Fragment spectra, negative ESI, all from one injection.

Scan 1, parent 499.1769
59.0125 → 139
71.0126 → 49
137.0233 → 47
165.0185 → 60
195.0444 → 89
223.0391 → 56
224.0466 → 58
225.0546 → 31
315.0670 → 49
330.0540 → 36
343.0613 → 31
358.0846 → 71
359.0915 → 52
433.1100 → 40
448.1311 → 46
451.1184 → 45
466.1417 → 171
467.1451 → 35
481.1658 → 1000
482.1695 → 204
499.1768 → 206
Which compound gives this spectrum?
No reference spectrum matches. Tentative formulas, best first: C31H23N4O3- (85% of fragment height). Mass differences fit H2O to 481.1658. Collision energy 27.5.

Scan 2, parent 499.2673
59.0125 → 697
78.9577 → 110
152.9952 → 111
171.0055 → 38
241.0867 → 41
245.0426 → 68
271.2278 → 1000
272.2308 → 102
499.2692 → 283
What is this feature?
A weak lead: LPG 16:0;O, C22H45O10P, [M-H]-. Confidence 0.68. Collision energy 27.5.
Peak assignments: 152.9952 C3H6O5P-; 241.0867 C15H13O3-; 245.0426 C6H14O8P-; 271.2278 C16H31O3-; 499.2692 C22H44O10P- precursor

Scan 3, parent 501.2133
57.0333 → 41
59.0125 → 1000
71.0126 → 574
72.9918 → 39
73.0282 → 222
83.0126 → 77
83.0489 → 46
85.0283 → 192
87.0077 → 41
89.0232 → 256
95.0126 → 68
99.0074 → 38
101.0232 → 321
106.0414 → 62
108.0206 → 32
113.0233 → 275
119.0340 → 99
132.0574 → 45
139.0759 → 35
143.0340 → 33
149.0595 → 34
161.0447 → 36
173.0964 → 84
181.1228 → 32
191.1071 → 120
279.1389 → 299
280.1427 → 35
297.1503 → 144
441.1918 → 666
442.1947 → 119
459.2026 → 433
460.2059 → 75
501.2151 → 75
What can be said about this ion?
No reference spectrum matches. Tentative formulas, best first: C28H29N4O5- (93% of fragment height). Mass differences fit C2H2O to 459.2026, C2H4O2 to 441.1918. Collision energy 27.5.

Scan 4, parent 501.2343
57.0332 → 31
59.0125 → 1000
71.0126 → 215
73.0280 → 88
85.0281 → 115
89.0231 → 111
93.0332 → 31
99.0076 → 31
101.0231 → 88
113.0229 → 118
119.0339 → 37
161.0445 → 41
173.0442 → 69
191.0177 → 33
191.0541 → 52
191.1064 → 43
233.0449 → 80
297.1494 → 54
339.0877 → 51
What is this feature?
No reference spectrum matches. Tentative formulas, best first: C25H33N4O7- (100% of fragment height). Collision energy 27.5.

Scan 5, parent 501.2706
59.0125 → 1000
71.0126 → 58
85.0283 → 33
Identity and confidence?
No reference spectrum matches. Tentative formulas, best first: C26H37N4O6- (89% of fragment height). Collision energy 27.5.

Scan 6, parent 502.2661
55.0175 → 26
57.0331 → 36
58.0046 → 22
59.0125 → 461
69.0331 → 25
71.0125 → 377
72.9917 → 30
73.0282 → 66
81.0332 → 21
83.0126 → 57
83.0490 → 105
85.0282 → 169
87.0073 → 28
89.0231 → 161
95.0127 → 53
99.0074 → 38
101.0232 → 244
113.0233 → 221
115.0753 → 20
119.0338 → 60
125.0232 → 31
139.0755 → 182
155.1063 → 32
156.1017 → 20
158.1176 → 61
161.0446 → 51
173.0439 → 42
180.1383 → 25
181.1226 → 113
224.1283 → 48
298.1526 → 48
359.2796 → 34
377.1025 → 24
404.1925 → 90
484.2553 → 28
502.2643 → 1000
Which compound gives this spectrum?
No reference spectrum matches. No formula scored well. Collision energy 27.5.

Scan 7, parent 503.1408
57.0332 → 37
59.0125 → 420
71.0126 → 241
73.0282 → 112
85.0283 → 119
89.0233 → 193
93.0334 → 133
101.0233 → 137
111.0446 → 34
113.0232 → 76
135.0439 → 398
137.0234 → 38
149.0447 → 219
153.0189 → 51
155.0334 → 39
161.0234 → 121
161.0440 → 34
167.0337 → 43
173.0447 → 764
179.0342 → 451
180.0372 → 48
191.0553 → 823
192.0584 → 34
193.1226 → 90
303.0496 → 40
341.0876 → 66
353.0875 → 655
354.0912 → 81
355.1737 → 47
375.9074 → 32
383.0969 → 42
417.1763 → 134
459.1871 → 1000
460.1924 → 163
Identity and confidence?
C21H27O14-; most likely C21H28O14 as [M-H]-. No structure assigned. Collision energy 27.5.

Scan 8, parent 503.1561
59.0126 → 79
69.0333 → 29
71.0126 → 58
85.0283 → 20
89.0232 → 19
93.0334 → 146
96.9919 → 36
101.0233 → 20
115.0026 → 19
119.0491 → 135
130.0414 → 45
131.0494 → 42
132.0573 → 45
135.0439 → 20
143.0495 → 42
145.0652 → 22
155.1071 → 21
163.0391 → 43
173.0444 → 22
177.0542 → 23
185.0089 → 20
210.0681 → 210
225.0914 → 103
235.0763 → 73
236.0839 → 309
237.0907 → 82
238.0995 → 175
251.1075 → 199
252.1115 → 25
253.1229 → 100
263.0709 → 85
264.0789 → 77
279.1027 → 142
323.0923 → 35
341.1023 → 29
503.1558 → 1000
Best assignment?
Best ion formula, uncertain: C25H27O11-. Confidence 0.57. Collision energy 27.5.
Peak assignments: 115.0026 C4H3O4-; 130.0414 C9H6O-•; 131.0494 C9H7O-; 132.0573 C9H8O-•; 143.0495 C10H7O-; 145.0652 C10H9O-; 155.1071 C9H15O2-; 163.0391 C9H7O3-; 173.0444 C7H9O5-; 185.0089 C7H5O6-; 210.0681 C14H10O2-•; 225.0914 C15H13O2-; 235.0763 C16H11O2-; 236.0839 C16H12O2-•; 238.0995 C16H14O2-•; 251.1075 C17H15O2-; 253.1229 C17H17O2-; 263.0709 C17H11O3-; 264.0789 C17H12O3-•; 279.1027 C18H15O3-; 323.0923 C19H15O5- loss of C6H12O6; 341.1023 C19H17O6- loss of C6H10O5; 503.1558 C25H27O11- precursor

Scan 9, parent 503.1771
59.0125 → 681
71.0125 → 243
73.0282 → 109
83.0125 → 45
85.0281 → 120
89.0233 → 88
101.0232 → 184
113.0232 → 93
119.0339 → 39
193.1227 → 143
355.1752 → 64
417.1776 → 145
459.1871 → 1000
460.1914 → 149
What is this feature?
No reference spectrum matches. No formula scored well. Mass differences fit CO2 to 459.1871, C3H2O3 to 417.1776. Collision energy 27.5.

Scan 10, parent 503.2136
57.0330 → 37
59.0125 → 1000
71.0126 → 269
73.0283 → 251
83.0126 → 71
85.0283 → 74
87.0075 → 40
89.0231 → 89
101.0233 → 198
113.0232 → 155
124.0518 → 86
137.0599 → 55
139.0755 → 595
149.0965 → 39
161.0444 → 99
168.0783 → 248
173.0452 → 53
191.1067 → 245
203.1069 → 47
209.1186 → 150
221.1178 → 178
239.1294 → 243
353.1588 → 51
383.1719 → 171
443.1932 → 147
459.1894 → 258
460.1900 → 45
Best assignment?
Best ion formula, uncertain: C23H35O12-. This spectrum alone may not be enough to confirm it. Collision energy 27.5.

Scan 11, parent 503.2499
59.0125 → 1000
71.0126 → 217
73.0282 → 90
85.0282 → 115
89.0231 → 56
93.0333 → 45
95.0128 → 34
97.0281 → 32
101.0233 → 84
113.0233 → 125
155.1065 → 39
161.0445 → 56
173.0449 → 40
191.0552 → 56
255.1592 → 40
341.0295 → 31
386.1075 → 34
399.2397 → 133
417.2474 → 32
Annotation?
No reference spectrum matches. Tentative formulas, best first: C25H35N4O7- (94% of fragment height). Collision energy 27.5.

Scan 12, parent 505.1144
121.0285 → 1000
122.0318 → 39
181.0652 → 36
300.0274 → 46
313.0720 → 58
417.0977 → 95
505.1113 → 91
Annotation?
Best ion formula, uncertain: C27H21O10-. Confidence 0.66. Collision energy 27.5.
Peak assignments: 121.0285 C7H5O2-; 313.0720 C17H13O6- loss of C10H8O4; 417.0977 C24H17O7- loss of C3H4O3; 505.1113 C27H21O10- precursor

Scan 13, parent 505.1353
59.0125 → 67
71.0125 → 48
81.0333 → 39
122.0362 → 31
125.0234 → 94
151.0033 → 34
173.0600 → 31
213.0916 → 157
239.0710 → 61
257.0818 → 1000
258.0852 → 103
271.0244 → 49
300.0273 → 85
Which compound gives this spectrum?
Best ion formula, uncertain: C24H25O12-. Confidence 0.87. Collision energy 27.5.
Peak assignments: 125.0234 C6H5O3-; 213.0916 C14H13O2-; 239.0710 C15H11O3-; 257.0818 C15H13O4-

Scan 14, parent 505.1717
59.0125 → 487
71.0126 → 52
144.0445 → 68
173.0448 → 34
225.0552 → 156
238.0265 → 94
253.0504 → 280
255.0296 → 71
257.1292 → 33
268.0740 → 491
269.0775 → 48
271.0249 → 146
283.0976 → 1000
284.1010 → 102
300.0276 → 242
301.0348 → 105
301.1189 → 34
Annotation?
Best ion formula, uncertain: C25H29O11-. Confidence 0.75. Collision energy 27.5.
Peak assignments: 225.0552 C14H9O3-; 253.0504 C15H9O4-; 268.0740 C16H12O4-•; 283.0976 C17H15O4-; 300.0276 C15H8O7-•; 301.0348 C15H9O7-

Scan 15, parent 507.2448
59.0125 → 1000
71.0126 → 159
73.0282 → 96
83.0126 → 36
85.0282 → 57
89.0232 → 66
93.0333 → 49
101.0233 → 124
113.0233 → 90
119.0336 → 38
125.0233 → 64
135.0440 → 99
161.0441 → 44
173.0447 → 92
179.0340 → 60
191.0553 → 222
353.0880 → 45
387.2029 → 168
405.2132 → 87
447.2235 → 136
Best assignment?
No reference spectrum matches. Tentative formulas, best first: C24H35N4O8- (97% of fragment height). Mass differences fit C2H4O2 to 447.2235. Collision energy 27.5.

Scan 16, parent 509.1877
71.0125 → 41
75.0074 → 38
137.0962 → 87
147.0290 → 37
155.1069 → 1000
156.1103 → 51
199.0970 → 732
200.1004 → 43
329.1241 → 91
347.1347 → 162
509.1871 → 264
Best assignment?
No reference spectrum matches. Tentative formulas, best first: C22H29N4O10- (92% of fragment height). Mass differences fit C6H10O5 to 347.1347. Collision energy 27.5.

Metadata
Study organism: Dioscorea bulbifera
Acquired on: Q Exactive
Study: Reference metabolome of Dioscorea bulbifera, several tissues, redundant spectra removed
